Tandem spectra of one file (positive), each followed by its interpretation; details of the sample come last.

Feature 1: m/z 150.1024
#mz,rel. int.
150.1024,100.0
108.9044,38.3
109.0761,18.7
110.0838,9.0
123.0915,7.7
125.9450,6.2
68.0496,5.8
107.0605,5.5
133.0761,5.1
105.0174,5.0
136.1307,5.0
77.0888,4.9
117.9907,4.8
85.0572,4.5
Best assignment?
Ion formula probably C8H12N3+. This scan alone may not settle the call. Eluted at 15.5 min.

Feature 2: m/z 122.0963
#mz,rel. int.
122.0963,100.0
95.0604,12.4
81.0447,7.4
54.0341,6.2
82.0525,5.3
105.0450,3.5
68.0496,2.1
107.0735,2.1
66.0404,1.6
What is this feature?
Likely formula C8H11N ([M+H]+, ion C8H12N+). Eluted at 15.5 min.

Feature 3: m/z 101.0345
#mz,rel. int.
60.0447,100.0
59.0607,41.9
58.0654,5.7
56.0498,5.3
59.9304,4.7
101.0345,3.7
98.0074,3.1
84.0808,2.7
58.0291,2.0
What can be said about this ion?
Ion formula probably C3H5N2O2+. Some main peaks are unassigned, so the spectrum may be mixed. Eluted at 15.8 min.

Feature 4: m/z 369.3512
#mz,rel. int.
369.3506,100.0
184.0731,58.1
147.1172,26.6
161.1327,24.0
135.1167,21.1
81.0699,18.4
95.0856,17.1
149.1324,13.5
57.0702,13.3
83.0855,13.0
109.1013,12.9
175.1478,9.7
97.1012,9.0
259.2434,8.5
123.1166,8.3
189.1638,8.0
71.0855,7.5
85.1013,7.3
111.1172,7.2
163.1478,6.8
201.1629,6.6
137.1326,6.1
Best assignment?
By mass alone: 163.1478 C12H19+, 161.1327 C12H17+, 149.1324 C11H17+, 147.1172 C11H15+, 137.1326 C10H17+, 135.1167 C10H15+, 123.1166 C9H15+, 111.1172 C8H15+, 109.1013 C8H13+, 97.1012 C7H13+, 95.0856 C7H11+, 85.1013 C6H13+, 83.0855 C6H11+, 81.0699 C6H9+, 71.0855 C5H11+, 57.0702 C4H9+. No formula scored well. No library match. Eluted at 15.9 min.

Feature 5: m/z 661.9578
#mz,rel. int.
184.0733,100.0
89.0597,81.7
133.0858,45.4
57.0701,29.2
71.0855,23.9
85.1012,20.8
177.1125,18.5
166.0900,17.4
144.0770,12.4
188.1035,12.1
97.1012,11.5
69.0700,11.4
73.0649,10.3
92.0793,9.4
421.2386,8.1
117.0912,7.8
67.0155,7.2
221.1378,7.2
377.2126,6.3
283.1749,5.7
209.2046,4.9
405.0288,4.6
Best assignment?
By mass alone: 144.0770 C5H10N3O2+, 133.0858 C6H13O3+, 117.0912 C6H13O2+, 97.1012 C7H13+, 89.0597 C4H9O2+, 85.1012 C6H13+, 73.0649 C4H9O+, 71.0855 C5H11+, 69.0700 C5H9+, 57.0701 C4H9+. Often a marker: 133.0858 (polyethylene glycol unit), 89.0597 (polyethylene glycol unit); isomers are possible. No formula scored well. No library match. Eluted at 15.9 min.

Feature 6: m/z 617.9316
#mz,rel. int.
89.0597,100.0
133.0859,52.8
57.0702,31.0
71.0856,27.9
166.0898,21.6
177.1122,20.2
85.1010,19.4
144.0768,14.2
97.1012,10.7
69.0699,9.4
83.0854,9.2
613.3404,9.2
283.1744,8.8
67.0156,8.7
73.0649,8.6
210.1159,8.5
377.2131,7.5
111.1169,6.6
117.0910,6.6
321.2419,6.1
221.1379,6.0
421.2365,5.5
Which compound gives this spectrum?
By mass alone: 144.0768 C5H10N3O2+, 133.0859 C6H13O3+, 117.0910 C6H13O2+, 111.1169 C8H15+, 97.1012 C7H13+, 89.0597 C4H9O2+, 85.1010 C6H13+, 83.0854 C6H11+, 73.0649 C4H9O+, 71.0856 C5H11+, 69.0699 C5H9+, 57.0702 C4H9+. Often a marker: 133.0859 (polyethylene glycol unit), 89.0597 (polyethylene glycol unit); isomers are possible. No formula scored well. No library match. Eluted at 15.9 min.

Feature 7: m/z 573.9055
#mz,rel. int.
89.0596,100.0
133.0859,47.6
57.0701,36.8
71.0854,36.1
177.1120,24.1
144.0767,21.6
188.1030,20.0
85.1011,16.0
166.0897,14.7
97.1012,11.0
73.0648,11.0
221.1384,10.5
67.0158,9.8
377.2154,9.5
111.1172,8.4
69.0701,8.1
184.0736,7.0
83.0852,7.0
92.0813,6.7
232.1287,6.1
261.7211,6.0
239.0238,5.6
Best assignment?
By mass alone: 144.0767 C5H10N3O2+, 133.0859 C6H13O3+, 111.1172 C8H15+, 97.1012 C7H13+, 89.0596 C4H9O2+, 85.1011 C6H13+, 83.0852 C6H11+, 73.0648 C4H9O+, 71.0854 C5H11+, 69.0701 C5H9+, 57.0701 C4H9+. Often a marker: 133.0859 (polyethylene glycol unit), 89.0596 (polyethylene glycol unit); isomers are possible. No formula scored well. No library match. Eluted at 16.0 min.

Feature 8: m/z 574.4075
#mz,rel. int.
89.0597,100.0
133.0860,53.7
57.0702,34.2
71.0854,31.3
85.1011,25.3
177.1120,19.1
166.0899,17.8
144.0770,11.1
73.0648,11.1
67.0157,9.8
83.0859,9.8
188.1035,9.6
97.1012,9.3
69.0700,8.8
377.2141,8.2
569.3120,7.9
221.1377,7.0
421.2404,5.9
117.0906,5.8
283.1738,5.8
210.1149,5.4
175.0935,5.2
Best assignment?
By mass alone: 144.0770 C5H10N3O2+, 133.0860 C6H13O3+, 117.0906 C6H13O2+, 97.1012 C7H13+, 89.0597 C4H9O2+, 85.1011 C6H13+, 83.0859 C6H11+, 73.0648 C4H9O+, 71.0854 C5H11+, 69.0700 C5H9+, 57.0702 C4H9+. Often a marker: 133.0860 (polyethylene glycol unit), 89.0597 (polyethylene glycol unit); isomers are possible. No formula scored well. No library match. Eluted at 16.0 min.

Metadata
Source: Homo sapiens
Material: serum (reference material SRM 909c)
Method: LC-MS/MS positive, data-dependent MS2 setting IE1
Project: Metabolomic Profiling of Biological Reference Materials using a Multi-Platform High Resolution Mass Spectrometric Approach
Keywords: Metabolomics, Biofluid
Accession: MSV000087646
